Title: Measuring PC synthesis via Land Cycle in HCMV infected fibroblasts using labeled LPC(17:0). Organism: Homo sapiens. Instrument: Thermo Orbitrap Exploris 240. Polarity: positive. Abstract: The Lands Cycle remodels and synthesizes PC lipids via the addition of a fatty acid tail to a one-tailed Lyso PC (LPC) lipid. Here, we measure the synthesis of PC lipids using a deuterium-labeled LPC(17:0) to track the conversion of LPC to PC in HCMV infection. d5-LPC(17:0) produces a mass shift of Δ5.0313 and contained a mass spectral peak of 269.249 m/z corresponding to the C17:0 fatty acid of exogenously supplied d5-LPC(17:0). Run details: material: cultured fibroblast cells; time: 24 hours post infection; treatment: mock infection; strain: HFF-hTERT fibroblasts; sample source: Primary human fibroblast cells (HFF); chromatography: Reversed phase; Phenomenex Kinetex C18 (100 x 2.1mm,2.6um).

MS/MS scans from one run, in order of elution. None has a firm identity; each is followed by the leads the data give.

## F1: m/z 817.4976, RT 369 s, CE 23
113.1168:5
120.9658:6
184.0731:23 "C9H12O4+•"
202.0892:8
295.1557:5
313.2741:9 "C19H37O3+"
407.2569:13
433.2320:43 "C19H39NaO7P+"
505.2326:100 "C25H39NaO7P+"
533.3896:5
817.4905:30 "C44H75NaO10P+ (precursor)"
Which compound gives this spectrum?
Ion formula probably C44H75NaO10P+.

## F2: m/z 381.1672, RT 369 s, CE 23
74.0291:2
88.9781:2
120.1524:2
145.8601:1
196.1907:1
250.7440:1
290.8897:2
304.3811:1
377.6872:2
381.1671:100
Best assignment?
Ion formula probably C21H26NaO5+.

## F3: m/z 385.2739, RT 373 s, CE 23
67.0543:11 "C5H7+"
79.0543:8 "C6H7+"
91.0540:4 "C7H7+"
93.0699:11 "C7H9+"
95.0854:6 "C7H11+"
105.0699:7 "C8H9+"
107.0855:7 "C8H11+"
119.0855:9 "C9H11+"
121.1012:6 "C9H13+"
131.0855:8 "C10H11+"
133.1011:5 "C10H13+"
135.0805:7 "C9H11O+"
232.1799:4
290.8470:4
322.7668:4
331.1458:4
385.2733:100 "C25H37O3+ (precursor)"
Identity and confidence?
Ion formula probably C25H37O3+. Estimated probability 0.79.

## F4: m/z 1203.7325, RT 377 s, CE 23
202.0891:7
402.8004:3
586.1587:3
617.6650:3
912.6365:100 "C48H91NNaO13+"
912.7509:6 "C53H102NO10+"
913.6399:8
1203.7321:63 "C59H108N2NaO21+ (precursor)"
Best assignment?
Likely formula C59H108N2O21 ([M+Na]+, ion C59H108N2NaO21+). Likely class: Sphingolipids. Estimated probability 0.72.
Chance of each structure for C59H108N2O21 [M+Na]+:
  GM3 d18:1/18:0, CCCCCCCCCCCCCC=CC(O)C(COC1OC(CO)C(OC2OC(CO)C(O)C(OC3(C(=O)O)CC(O)C(NC(C)=O)C(C(O)C(O)CO)O3)C2O)C(O)C1O)NC(=O)CCCCCCCCCCCCCCCCC: 0.19
  other: 0.81

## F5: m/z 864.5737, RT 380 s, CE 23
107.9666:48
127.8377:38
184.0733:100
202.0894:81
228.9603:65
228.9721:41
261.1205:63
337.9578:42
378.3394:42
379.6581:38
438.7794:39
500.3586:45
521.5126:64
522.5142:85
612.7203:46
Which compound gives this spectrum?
A weak lead: PC 40:7;O2, C48H82NO10P, [M+H]+.

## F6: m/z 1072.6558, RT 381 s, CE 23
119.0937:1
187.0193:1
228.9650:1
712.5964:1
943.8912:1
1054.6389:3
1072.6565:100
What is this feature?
Ion formula probably C60H90N5O12+. This ion alone may not settle the call.

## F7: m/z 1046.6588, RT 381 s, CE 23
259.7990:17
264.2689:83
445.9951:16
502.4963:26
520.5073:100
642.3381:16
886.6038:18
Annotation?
The ion is C52H97NNaO18+. This ion alone may not settle the call.

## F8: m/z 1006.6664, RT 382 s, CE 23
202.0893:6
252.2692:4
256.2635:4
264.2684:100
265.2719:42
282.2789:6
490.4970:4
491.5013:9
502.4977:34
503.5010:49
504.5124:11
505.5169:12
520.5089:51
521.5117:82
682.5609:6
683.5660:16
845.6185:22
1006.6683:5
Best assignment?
[M+H-H2O]+ of C52H97NO18; a weak lead is iGb3Cer d18:1/16:0, CCCCCCCCCCCCCC=CC(O)C(COC1OC(CO)C(OC2OC(CO)C(O)C(OC3OC(CO)C(O)C(O)C3O)C2O)C(O)C1O)NC(=O)CCCCCCCCCCCCCCC or something close to it.

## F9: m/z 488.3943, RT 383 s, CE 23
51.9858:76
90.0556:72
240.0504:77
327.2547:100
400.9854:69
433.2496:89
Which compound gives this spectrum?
Ion formula probably C27H54NO6+.

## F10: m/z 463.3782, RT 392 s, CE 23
56.0437:12
93.0867:13
177.0907:13 "C11H13O2+"
195.8117:10
219.0028:13
293.7037:13
293.7271:10
445.3665:73 "C29H49O3+ (loss of H2O)"
463.3777:100 "C29H51O4+ (precursor)"
Best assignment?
Likely formula C29H50O4 ([M+H]+, ion C29H51O4+). A better scan would help confirm this. Estimated probability 0.82.
Chance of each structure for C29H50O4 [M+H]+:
  CC1=C(C)C(=O)C2(CCC(C)(O)CCCC(C)CCCC(C)CCCC(C)C)OC2(C)C1=O: 0.11
  Alpha-Tocospiro A, CC(=O)C1(O)C(C)=C(C)C(=O)C12CCC(C)(CCCC(C)CCCC(C)CCCC(C)C)O2: 0.10
  CC1=C(CCC(C)(O)CCCC(C)CCCC(C)CCCC(C)C)C(=O)C2(C)OC2(C)C1=O: 0.10
  CC(=O)C12OC(C)(CCCC(C)CCCC(C)CCCC(C)C)CCC1(O)C(=O)C(C)=C2C: 0.05
  CC1=C2CCC(C)(CCCC(C)CCCC(C)CCCC(C)C)OC23OC3(C)C(C)(O)C1=O: 0.03
  other: 0.61

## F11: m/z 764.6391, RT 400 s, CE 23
184.0734:1 "C9H12O4+•"
482.3837:1 "C28H52NO5+"
500.3943:5 "C28H54NO6+"
623.5005:1
764.6384:100 "C46H86NO7+ (precursor)"
What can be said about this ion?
Ion formula probably C46H86NO7+. The call may need more than this one scan. Estimated probability 0.76.

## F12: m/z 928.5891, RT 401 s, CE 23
104.1070:50
107.9672:19
184.0739:29 "C5H15NO4P+"
202.0893:39
220.9641:20
302.1369:41 "C10H25NO7P+"
386.2221:20 "C20H35O5P+•"
415.1003:20 "C14H24O12P+"
544.9711:21
651.5314:100 "C36H76O7P+"
667.5283:32
810.5984:23 "C46H85NO8P+"
829.4064:21
What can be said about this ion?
Ion formula probably C49H87NO13P+. Estimated probability 0.51.

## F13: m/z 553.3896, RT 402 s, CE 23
263.1982:3 "C15H28NaO2+"
313.1805:66 "C15H30NaO3S+"
553.3890:100 "C30H58NaO5S+ (precursor)"
Annotation?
Likely CCCCCCCCCCCCOC(=O)CCSCCC(=O)OCCCCCCC(O)CCCCC or a close isomer (C30H58O5S, [M+Na]+). Likely class: Carboxylic acids and derivatives. This ion alone may not settle the call. Estimated probability 0.81.

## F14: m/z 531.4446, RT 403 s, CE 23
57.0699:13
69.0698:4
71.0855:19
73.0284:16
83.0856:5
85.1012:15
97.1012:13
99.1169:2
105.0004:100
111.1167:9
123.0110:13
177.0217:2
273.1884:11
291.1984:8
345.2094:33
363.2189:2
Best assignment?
The ion is C30H60NO6+. The selected precursor is its M+1 isotope peak. The spectrum may be mixed.

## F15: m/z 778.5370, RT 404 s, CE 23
184.0732:100 "C5H15NO4P+"
778.5349:17 "C44H77NO8P+ (precursor)"
Best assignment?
Likely formula C44H76NO8P ([M+H]+, ion C44H77NO8P+). A better scan would help confirm this. Estimated probability 0.85.

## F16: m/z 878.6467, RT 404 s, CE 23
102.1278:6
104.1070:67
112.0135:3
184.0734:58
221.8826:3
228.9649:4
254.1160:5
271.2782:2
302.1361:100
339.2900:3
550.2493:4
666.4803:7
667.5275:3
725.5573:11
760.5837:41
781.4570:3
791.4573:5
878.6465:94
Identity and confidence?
No confident formula. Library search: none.

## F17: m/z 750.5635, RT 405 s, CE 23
184.0733:100 "C5H15NO4P+"
567.4378:7 "C30H64O7P+"
609.4860:2
691.4291:7
750.5676:31 "C40H81NO9P+ (precursor)"
What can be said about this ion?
Ion formula probably C40H81NO9P+. Estimated probability 0.56.

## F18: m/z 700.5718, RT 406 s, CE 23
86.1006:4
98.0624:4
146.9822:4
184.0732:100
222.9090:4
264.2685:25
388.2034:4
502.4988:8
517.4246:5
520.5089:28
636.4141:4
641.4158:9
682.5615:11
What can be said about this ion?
Losses from the precursor: H2O to 682.5615, C6H12O6 to 520.5089. No confident formula. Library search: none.

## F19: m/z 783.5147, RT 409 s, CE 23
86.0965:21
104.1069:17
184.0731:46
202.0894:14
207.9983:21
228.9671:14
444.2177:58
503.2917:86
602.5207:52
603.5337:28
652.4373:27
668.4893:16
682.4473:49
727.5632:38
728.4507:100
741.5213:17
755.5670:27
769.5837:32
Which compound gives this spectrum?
No confident formula. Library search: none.

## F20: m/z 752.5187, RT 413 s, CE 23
86.0964:9 "C5H12N+"
146.9818:14 "C2H5NaO4P+"
184.0734:10
547.4715:7 "C35H63O4+"
569.4537:61
569.4999:2
693.4438:74
694.4500:2
752.5166:100 "C40H76NNaO8P+ (precursor)"
Best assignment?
The ion is C40H76NNaO8P+. Estimated probability 0.98.

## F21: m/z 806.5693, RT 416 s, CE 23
184.0733:100 "C5H15NO4P+"
719.4589:16
806.5671:18 "C46H81NO8P+ (precursor)"
Annotation?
Likely formula C46H80NO8P ([M+H]+, ion C46H81NO8P+). Estimated probability 0.85.

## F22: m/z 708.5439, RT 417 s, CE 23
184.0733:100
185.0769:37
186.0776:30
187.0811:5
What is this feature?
Likely the lipid PC 30:0 (C38H76NO8P, [M+H]+). The selected precursor is its M+2 isotope peak. Estimated probability 0.87.

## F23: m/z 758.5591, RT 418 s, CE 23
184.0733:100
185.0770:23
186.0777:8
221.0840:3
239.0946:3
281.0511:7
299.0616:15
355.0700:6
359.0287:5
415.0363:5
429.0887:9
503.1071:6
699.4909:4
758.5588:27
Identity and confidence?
Likely the lipid PC 34:3 (C42H78NO8P, [M+H]+). The selected precursor is its M+2 isotope peak. Estimated probability 0.77. The spectrum may be mixed.

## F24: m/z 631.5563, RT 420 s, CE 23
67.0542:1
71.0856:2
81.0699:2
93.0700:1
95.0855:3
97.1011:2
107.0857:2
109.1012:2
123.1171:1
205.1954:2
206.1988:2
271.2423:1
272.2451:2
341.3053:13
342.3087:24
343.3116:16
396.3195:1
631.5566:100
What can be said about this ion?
No confident formula. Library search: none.

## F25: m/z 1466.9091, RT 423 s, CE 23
168.0656:3
184.0733:3
186.0760:25 "C8H12NO4+"
204.0864:100 "C8H14NO5+"
222.0974:3
264.2683:16 "C18H34N+"
274.0919:15 "C11H16NO7+"
292.1027:10 "C11H18NO8+"
366.1389:18 "C14H24NO10+"
612.6057:11
614.6253:3
630.6167:50
631.6219:4
792.6695:19
954.7199:9 "C49H100N3O14+"
1157.7999:13
1245.8174:3
1448.8992:4 "C73H130N3O25+ (loss of H2O)"
What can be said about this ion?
Likely formula C73H131N3O26 ([M+H]+, ion C73H132N3O26+). Estimated probability 0.96.
Chance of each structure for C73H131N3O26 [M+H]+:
  GM2 d18:1/24:1, CCCCCCCCC=CCCCCCCCCCCCCCC(=O)NC(COC1OC(CO)C(OC2OC(CO)C(OC3OC(CO)C(O)C(O)C3NC(C)=O)C(OC3(C(=O)O)CC(O)C(NC(C)=O)C(C(O)C(O)CO)O3)C2O)C(O)C1O)C(O)C=CCCCCCCCCCCCCC: 0.30
  other: 0.70
